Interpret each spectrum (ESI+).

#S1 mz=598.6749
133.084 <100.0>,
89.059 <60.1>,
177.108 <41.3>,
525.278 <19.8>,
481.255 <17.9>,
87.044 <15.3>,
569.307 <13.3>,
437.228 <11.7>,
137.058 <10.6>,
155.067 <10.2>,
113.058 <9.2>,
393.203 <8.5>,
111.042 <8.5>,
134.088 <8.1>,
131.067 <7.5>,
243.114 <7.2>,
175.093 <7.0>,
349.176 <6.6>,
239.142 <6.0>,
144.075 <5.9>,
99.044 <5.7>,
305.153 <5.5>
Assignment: Small ions: 144.075 C5H10N3O2+, 89.059 C4H9O2+, 87.044 C4H7O2+. RT = 284 s

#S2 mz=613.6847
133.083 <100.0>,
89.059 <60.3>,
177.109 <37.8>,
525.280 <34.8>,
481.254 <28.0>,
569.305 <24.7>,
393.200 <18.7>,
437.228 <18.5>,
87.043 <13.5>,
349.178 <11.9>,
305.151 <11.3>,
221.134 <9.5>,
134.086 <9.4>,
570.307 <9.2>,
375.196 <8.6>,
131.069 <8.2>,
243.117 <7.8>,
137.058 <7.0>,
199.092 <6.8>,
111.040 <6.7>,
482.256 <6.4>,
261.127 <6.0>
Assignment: Small ions: 89.059 C4H9O2+, 87.043 C4H7O2+. RT = 284 s

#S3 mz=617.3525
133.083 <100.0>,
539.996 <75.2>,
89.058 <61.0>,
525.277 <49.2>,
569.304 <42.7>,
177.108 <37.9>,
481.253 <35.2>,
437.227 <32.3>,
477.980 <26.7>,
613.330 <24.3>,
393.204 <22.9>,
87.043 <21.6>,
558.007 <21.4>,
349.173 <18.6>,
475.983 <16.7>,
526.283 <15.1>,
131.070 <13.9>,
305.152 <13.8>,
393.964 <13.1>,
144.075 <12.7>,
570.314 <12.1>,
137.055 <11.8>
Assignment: Small ions: 89.058 C4H9O2+, 87.043 C4H7O2+. RT = 285 s

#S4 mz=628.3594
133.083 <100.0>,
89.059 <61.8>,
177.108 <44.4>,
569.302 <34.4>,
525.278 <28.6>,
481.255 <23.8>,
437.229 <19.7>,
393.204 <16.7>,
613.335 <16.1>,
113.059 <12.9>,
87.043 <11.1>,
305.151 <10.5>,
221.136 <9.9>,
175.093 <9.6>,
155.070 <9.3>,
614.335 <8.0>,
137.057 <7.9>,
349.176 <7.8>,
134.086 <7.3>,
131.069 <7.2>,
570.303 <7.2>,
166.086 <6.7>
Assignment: Small ions: 89.059 C4H9O2+, 87.043 C4H7O2+. RT = 286 s

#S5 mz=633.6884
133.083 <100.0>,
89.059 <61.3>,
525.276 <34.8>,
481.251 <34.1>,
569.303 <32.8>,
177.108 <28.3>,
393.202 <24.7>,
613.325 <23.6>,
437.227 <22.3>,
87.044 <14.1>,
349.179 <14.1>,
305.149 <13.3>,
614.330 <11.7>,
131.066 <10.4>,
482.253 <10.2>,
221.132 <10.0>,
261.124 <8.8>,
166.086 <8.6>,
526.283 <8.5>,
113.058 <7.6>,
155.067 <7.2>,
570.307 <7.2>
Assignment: Small ions: 89.059 C4H9O2+, 87.044 C4H7O2+. RT = 287 s

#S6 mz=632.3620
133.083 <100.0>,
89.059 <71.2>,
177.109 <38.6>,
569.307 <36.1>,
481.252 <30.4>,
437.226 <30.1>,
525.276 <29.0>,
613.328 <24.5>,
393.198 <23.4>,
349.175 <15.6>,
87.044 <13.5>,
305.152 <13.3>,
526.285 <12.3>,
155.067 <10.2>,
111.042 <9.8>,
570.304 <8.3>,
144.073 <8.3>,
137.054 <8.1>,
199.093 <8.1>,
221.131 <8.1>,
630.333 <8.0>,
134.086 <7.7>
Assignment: Small ions: 89.059 C4H9O2+, 87.044 C4H7O2+. RT = 287 s

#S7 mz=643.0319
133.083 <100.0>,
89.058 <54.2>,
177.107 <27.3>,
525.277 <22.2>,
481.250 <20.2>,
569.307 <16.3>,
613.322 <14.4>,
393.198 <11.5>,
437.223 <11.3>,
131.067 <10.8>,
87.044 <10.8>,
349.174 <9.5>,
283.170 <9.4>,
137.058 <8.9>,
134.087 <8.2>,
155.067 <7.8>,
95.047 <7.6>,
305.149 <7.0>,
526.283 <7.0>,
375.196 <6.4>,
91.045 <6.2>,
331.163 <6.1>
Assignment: Small ions: 89.058 C4H9O2+, 87.044 C4H7O2+. RT = 287 s

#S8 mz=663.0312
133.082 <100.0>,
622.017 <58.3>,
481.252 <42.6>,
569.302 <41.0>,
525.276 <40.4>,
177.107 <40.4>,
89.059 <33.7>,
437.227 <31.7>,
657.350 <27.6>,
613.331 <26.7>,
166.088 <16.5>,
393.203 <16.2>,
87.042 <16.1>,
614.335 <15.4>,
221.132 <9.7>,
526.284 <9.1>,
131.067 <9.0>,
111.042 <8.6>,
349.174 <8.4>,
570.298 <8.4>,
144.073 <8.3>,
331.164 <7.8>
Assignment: Small ions: 89.059 C4H9O2+, 87.042 C4H7O2+. RT = 288 s

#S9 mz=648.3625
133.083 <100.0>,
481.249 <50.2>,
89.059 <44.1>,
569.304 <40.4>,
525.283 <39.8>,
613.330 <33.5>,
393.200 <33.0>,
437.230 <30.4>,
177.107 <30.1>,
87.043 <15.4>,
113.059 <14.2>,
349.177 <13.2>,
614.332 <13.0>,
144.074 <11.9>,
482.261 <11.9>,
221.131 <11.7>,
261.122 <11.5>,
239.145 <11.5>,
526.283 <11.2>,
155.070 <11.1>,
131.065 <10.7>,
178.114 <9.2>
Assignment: Neutral losses: H2O + NH3 to 613.330. Small ions: 89.059 C4H9O2+, 87.043 C4H7O2+. RT = 289 s

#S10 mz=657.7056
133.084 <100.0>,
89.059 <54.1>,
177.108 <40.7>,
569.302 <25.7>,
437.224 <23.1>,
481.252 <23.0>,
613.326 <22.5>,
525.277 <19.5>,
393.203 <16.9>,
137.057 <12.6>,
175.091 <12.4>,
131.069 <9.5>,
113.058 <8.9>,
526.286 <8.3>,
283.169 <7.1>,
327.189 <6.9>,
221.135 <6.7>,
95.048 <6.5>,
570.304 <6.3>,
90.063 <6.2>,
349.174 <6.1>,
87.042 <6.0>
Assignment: Small ions: 89.059 C4H9O2+, 87.042 C4H7O2+. RT = 289 s

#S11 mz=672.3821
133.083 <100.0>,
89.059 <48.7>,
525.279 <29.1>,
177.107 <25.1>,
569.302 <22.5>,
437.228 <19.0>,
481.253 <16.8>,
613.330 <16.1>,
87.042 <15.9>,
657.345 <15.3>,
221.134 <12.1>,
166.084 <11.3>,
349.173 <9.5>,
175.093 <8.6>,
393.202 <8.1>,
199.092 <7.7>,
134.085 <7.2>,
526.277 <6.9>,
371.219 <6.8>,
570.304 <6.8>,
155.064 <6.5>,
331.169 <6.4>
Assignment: Small ions: 89.059 C4H9O2+, 87.042 C4H7O2+. RT = 289 s

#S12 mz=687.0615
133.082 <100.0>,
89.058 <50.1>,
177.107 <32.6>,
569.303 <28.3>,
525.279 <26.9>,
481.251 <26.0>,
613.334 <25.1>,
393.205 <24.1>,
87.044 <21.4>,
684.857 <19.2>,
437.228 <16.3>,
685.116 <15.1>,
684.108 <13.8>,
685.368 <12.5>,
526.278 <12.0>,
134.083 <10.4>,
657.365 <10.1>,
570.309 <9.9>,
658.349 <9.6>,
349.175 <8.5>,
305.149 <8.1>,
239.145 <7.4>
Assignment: Small ions: 89.058 C4H9O2+, 87.044 C4H7O2+. RT = 291 s

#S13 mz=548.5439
264.269 <100.0> <C18H34N+>,
282.279 <35.4> <C18H36NO+>,
265.273 <22.3>,
252.267 <17.7> <C17H34N+>,
284.296 <4.3> <C18H38NO+>
Assignment: Probably Cer 36:1;O2, C36H71NO3, as [M+H-H2O]+. Estimated probability 0.75. RT = 728 s

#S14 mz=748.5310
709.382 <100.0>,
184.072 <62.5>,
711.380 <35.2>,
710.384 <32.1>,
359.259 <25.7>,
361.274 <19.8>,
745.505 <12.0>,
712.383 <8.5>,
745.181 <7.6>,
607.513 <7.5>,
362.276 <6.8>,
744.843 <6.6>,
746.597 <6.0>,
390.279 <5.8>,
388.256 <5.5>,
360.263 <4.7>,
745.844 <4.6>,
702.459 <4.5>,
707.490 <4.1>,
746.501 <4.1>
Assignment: The ion is C43H75NO7P+. Some main peaks are unassigned, so the spectrum may be mixed. RT = 786 s

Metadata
Source given for the study: food metagenome
Instrument: maXis
Material: Pork_bacon_smoked_or_cured_cooked
Extract: ethanol-water (19:1)
Setting: solid material, frozen
Method: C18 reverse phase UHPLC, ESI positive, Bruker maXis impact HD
Data set: GFOP - Food - Beverage - Data set 1
